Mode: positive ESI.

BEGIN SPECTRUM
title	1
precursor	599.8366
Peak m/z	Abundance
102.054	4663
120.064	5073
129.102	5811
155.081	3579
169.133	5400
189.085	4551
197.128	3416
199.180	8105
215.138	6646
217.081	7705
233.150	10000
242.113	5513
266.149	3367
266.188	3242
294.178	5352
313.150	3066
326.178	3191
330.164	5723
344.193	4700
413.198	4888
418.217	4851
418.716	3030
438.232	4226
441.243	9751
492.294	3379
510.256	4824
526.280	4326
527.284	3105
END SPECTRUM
By mass alone: 120.064 C4H10NO3+, 102.054 C4H8NO2+. It comes off at 158 s.

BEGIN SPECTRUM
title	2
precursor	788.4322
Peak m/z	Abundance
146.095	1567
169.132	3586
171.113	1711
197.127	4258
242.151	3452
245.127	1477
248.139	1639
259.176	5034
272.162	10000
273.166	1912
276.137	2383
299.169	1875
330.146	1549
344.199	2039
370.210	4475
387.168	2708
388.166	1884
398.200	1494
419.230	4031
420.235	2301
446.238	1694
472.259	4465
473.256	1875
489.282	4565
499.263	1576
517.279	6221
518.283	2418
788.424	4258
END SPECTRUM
Unknown. It comes off at 169 s.

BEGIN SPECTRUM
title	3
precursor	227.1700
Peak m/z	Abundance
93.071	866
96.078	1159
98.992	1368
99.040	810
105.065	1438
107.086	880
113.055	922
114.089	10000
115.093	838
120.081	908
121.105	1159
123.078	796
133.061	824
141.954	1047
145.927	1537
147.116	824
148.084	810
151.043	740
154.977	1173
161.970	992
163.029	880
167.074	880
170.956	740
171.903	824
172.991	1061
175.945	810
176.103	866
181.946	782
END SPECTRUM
Possibly a dimer of the ion at 114.089. It comes off at 164 s.

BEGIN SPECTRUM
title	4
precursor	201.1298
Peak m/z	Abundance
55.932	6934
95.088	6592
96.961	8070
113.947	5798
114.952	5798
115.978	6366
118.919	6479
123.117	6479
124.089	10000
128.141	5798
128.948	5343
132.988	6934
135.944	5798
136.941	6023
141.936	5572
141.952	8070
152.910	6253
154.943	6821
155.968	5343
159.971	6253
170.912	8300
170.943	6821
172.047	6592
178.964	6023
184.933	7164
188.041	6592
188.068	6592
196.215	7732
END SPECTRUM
Ion formula probably C11H21OS+. This spectrum alone may not be enough to confirm it. It comes off at 219 s.

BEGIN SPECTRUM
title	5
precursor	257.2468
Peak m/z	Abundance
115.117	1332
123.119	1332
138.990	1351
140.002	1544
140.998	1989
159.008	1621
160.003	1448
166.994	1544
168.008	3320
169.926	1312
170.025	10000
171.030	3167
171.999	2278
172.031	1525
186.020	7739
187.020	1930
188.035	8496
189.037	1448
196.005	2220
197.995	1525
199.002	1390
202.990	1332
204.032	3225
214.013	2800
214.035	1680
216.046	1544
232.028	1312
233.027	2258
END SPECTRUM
Ion formula probably C16H33O2+. Some main peaks are unassigned, so the spectrum may be mixed. It comes off at 75 s.

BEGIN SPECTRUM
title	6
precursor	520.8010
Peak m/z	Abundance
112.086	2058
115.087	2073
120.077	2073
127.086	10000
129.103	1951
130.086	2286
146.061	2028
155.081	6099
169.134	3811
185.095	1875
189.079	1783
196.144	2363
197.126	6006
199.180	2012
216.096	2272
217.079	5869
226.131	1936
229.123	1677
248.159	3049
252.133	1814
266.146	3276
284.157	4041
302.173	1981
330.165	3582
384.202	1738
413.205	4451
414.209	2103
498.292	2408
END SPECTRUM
By mass alone: 129.103 C6H13N2O+, 115.087 C5H11N2O+. It comes off at 154 s.

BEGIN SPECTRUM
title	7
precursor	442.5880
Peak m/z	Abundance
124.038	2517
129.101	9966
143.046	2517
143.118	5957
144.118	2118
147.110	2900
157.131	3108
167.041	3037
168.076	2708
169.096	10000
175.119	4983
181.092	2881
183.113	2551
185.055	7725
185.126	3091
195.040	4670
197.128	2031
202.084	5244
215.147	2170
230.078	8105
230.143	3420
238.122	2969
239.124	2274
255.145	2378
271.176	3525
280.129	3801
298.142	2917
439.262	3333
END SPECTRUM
By mass alone: 143.118 C7H15N2O+. It comes off at 147 s.

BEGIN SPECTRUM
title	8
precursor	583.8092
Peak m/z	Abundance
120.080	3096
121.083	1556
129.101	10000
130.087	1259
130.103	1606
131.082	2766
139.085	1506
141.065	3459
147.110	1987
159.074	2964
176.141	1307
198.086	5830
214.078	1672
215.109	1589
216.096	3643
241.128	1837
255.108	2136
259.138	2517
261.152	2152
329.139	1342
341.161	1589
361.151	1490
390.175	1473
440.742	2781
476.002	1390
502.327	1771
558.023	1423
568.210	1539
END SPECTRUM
By mass alone: 130.087 C6H12NO2+, 120.080 C8H10N+. Commonly read as 120.080 (phenylalanine immonium), though other structures fit. It comes off at 138 s.

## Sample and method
Sample origin: Homo sapiens
Mass spectrometer: maXis
Material: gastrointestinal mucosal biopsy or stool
Method: organic extract, maXis
Title: Human dataset
Keywords: Human, Gastrointestinal tract
Accession: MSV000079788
